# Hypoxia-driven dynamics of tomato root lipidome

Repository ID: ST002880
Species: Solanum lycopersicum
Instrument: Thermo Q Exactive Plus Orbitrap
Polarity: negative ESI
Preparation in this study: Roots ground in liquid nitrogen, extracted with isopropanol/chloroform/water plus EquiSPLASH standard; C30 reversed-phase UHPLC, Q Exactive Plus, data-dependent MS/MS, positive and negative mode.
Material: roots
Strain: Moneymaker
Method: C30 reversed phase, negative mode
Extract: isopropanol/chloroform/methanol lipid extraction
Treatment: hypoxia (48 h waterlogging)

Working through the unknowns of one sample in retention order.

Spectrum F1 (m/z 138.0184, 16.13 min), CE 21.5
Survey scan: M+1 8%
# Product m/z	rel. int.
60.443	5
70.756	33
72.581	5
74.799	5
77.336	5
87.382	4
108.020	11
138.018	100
Reads as inorganic or metal-containing ion. A better scan would help confirm this.

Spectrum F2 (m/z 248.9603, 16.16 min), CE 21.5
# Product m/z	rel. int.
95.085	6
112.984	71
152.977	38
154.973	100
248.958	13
Reads as inorganic or metal-containing ion.

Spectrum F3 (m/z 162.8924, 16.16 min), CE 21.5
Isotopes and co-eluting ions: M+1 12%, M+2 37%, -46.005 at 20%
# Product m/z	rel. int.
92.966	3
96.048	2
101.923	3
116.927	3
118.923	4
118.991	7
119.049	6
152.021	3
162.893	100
Reads as inorganic or metal-containing ion. A better scan would help confirm this.

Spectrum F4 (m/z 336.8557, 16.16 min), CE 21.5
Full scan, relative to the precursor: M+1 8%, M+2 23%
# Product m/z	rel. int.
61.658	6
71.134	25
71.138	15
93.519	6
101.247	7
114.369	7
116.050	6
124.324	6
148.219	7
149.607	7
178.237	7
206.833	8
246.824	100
Reads as inorganic or metal-containing ion. A better scan would help confirm this.

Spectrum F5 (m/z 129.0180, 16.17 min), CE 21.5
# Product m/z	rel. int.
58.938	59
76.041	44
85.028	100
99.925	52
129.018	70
Reads as inorganic or metal-containing ion. A better scan would help confirm this. The spectrum may be mixed.

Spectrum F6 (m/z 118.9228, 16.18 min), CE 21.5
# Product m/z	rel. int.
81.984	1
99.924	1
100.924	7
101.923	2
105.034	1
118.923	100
Reads as inorganic or metal-containing ion.

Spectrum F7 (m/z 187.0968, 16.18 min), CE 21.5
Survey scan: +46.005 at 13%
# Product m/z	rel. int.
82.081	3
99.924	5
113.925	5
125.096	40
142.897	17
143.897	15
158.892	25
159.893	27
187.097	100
Reads as inorganic or metal-containing ion. A better scan would help confirm this.

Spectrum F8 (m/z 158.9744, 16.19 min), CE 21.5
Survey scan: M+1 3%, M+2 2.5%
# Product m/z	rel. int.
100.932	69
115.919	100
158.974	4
Reads as inorganic or metal-containing ion.

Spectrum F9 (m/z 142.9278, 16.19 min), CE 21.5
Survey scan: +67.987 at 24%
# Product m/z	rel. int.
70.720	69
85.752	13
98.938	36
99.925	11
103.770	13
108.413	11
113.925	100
Reads as inorganic or metal-containing ion.

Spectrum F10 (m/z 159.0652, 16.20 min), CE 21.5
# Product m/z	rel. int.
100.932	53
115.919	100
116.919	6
Reads as inorganic or metal-containing ion. The spectrum may be mixed.

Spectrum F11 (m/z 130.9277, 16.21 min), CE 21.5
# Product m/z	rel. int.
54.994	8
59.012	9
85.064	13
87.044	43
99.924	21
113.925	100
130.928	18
Reads as inorganic or metal-containing ion. The spectrum may be mixed.

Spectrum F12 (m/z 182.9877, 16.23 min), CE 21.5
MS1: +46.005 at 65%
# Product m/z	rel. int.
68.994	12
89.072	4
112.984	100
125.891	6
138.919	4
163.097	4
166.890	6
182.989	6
Reads as inorganic or metal-containing ion.

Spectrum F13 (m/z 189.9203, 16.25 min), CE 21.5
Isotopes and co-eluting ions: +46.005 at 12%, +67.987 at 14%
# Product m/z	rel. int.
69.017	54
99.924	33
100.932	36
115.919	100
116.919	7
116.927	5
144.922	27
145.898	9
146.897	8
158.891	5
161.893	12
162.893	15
Reads as inorganic or metal-containing ion.

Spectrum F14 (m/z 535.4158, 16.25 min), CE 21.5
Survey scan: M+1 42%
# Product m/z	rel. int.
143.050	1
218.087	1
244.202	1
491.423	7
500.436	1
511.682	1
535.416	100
Tentative composition C36H55O3-. A better scan would help confirm this.

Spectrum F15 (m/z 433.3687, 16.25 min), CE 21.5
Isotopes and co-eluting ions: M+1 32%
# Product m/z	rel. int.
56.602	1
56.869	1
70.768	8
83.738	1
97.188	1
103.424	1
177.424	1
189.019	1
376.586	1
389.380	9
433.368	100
Composition C28H49O3-; not identified further. A better scan would help confirm this.

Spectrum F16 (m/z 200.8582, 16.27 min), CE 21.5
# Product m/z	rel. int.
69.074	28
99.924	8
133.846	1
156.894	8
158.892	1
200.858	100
Reads as inorganic or metal-containing ion. A better scan would help confirm this.

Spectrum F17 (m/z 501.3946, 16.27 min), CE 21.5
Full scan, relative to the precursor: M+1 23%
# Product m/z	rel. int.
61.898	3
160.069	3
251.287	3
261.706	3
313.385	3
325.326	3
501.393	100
Tentative composition C32H53O4-. A better scan would help confirm this.

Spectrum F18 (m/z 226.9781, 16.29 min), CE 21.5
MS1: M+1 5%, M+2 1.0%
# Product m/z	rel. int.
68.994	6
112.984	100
Reads as inorganic or metal-containing ion. A better scan would help confirm this.

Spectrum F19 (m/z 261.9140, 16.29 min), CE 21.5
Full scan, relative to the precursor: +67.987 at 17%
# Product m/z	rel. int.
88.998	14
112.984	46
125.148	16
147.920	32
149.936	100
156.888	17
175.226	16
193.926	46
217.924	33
Reads as inorganic or metal-containing ion.

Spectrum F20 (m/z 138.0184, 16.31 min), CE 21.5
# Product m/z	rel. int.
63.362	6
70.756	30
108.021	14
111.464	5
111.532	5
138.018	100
Reads as inorganic or metal-containing ion. A better scan would help confirm this.

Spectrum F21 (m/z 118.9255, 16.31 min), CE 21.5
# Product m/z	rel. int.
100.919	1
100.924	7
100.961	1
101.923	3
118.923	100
Reads as inorganic or metal-containing ion.

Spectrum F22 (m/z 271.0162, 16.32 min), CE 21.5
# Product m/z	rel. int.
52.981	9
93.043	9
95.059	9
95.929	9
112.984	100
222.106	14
Reads as inorganic or metal-containing ion.

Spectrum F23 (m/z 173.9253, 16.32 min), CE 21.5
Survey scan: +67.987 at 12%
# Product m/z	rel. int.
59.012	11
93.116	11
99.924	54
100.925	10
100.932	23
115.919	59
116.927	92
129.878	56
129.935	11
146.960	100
Reads as inorganic or metal-containing ion.

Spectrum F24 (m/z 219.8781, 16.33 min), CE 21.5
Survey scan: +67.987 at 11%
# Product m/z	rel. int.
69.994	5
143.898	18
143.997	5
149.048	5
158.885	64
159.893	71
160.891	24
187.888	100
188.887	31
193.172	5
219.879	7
Reads as inorganic or metal-containing ion.

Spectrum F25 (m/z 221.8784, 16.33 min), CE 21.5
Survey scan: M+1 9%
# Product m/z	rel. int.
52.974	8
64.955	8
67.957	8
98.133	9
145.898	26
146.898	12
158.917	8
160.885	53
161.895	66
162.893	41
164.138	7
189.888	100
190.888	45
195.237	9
Reads as inorganic or metal-containing ion.

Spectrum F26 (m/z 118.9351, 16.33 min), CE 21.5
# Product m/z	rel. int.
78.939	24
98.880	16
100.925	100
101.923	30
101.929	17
Reads as inorganic or metal-containing ion. The spectrum may be mixed.

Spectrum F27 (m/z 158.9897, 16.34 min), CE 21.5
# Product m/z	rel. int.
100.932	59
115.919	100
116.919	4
Reads as inorganic or metal-containing ion. The spectrum may be mixed.

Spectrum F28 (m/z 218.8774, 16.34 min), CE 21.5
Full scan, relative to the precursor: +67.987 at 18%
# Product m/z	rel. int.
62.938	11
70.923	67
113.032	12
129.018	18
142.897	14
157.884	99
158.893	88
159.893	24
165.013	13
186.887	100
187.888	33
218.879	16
Reads as inorganic or metal-containing ion.

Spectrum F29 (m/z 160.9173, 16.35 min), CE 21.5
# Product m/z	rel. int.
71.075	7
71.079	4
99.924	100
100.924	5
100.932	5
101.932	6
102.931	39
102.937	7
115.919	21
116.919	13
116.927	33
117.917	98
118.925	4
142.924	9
Reads as inorganic or metal-containing ion. The spectrum may be mixed.
